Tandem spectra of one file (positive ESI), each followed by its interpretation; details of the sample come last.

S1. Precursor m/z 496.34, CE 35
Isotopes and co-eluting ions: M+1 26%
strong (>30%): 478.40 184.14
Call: Tentative composition C24H51NO7P+. This spectrum alone may not be enough to confirm it. Retention 2936 s.

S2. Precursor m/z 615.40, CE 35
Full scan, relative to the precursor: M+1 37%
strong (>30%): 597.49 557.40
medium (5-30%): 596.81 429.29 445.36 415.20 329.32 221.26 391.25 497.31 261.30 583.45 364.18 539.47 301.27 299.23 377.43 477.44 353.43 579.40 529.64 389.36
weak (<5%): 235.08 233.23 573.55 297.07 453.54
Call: Tentative composition C40H55O5+. This spectrum alone may not be enough to confirm it. Retention 2976 s.

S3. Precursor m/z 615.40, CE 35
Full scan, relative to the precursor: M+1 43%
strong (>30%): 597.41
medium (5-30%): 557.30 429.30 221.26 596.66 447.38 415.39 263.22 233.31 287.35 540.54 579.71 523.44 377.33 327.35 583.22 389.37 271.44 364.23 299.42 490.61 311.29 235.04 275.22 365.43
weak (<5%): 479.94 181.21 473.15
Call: Tentative composition C40H55O5+. This spectrum alone may not be enough to confirm it. Retention 2978 s.

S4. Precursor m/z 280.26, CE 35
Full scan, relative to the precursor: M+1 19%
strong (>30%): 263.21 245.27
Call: Tentative composition C18H34NO+. This spectrum alone may not be enough to confirm it. Retention 3063 s.

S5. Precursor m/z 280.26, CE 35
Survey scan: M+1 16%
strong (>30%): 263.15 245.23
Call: Tentative composition C18H34NO+. This spectrum alone may not be enough to confirm it. Retention 3064 s.

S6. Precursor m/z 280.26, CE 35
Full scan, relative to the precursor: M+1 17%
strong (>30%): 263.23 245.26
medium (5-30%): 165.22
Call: Tentative composition C18H34NO+. This spectrum alone may not be enough to confirm it. Retention 3067 s.

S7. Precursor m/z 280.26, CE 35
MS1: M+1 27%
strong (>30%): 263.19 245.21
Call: Tentative composition C18H34NO+. This spectrum alone may not be enough to confirm it. Retention 3069 s.

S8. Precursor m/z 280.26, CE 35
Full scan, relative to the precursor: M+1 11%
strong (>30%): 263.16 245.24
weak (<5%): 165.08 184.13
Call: Tentative composition C18H34NO+. This spectrum alone may not be enough to confirm it. Retention 3071 s.

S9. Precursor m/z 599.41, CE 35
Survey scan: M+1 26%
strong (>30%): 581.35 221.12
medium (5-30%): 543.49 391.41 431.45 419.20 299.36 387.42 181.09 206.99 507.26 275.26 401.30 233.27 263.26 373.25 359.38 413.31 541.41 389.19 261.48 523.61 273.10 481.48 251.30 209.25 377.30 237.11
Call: Tentative composition C40H55O4+. This spectrum alone may not be enough to confirm it. Retention 3171 s.

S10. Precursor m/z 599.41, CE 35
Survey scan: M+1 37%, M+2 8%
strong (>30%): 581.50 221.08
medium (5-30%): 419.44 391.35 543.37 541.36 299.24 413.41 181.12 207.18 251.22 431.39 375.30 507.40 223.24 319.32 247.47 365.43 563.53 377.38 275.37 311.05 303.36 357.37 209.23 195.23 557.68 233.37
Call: Tentative composition C40H55O4+. This spectrum alone may not be enough to confirm it. Retention 3173 s.

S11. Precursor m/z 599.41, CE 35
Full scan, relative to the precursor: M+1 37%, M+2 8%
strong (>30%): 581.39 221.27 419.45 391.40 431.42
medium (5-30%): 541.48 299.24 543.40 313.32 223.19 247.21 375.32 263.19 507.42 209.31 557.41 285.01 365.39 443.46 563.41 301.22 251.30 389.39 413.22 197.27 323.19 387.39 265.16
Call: Tentative composition C40H55O4+. This spectrum alone may not be enough to confirm it. Retention 3174 s.

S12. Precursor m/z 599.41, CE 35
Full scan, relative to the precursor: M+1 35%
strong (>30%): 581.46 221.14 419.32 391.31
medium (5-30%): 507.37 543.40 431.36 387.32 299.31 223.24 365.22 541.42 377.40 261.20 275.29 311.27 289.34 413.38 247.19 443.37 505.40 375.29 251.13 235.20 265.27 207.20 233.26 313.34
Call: Tentative composition C40H55O4+. This spectrum alone may not be enough to confirm it. Retention 3178 s.

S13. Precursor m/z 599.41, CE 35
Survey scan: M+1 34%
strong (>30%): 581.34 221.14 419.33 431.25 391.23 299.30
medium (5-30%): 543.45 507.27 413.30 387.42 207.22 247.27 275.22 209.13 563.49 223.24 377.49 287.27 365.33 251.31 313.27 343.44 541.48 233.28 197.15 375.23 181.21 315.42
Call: Tentative composition C40H55O4+. This spectrum alone may not be enough to confirm it. Retention 3179 s.

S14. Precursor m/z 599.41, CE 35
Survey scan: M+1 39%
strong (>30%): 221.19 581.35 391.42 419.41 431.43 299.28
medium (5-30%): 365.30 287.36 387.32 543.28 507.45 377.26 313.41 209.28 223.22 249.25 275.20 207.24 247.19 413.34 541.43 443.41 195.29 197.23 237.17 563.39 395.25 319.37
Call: Tentative composition C40H55O4+. This spectrum alone may not be enough to confirm it. Retention 3181 s.

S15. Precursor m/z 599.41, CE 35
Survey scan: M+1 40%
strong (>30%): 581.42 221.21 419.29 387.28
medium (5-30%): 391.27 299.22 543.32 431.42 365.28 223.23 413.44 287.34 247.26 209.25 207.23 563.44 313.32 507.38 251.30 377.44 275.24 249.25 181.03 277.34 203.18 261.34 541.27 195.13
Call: Tentative composition C40H55O4+. This spectrum alone may not be enough to confirm it. Retention 3182 s.

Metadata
Project: Comparison of leaf metabolites among spinach varieties 2
